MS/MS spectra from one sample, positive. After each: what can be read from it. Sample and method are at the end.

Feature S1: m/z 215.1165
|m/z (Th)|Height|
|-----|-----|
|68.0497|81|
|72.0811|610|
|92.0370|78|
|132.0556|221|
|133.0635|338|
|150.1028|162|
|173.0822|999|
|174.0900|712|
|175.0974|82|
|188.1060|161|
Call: Neutral losses: HCN to 188.1060. Low-mass fragments fit 72.0811 C4H10N+, 68.0497 C4H6N+. tR 3.3 min.

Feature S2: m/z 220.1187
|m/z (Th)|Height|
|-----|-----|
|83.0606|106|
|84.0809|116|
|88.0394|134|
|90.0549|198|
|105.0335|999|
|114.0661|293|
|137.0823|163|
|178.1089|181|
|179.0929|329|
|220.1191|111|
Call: Best ion formula, uncertain: C10H14N5O+. This ion alone may not settle the call. Confidence 0.76. tR 3.3 min.
Peak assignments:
- m/z 83.0606 C4H7N2+
- m/z 84.0809 C5H10N+
- m/z 105.0335 C7H5O+
- m/z 114.0661 C4H8N3O+
- m/z 137.0823 C6H9N4+ (C4H5NO lost)
- m/z 178.1089 C8H12N5+ (C2H2O lost)
- m/z 179.0929 C8H11N4O+ (C2H3N lost)
- m/z 220.1191 precursor

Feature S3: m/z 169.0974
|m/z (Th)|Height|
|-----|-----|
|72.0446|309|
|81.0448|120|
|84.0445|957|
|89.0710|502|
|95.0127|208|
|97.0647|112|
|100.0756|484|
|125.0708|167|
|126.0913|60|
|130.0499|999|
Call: Likely formula C8H12N2O2 ([M+H]+, ion C8H13N2O2+). Confidence 0.77. tR 3.3 min.
Peak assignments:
- m/z 72.0446 C3H6NO+ (C5H7NO lost)
- m/z 81.0448 C4H5N2+ (C4H8O2 lost)
- m/z 84.0445 C4H6NO+ (C4H7NO lost)
- m/z 89.0710 C3H9N2O+ (C5H4O lost)
- m/z 95.0127 C5H3O2+ (C3H10N2 lost)
- m/z 97.0647 C6H9O+ (C2H4N2O lost)
- m/z 100.0756 C5H10NO+ (C3H3NO lost)
- m/z 125.0708 C6H9N2O+ (C2H4O lost)
- m/z 126.0913 C7H12NO+ (HNCO lost)

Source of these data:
Mass spectrometer: Q Exactive
Run type: blank
Method: C18 RP-UHPLC positive mode, Q Exactive
Title: SEED Grants - - Urine
MassIVE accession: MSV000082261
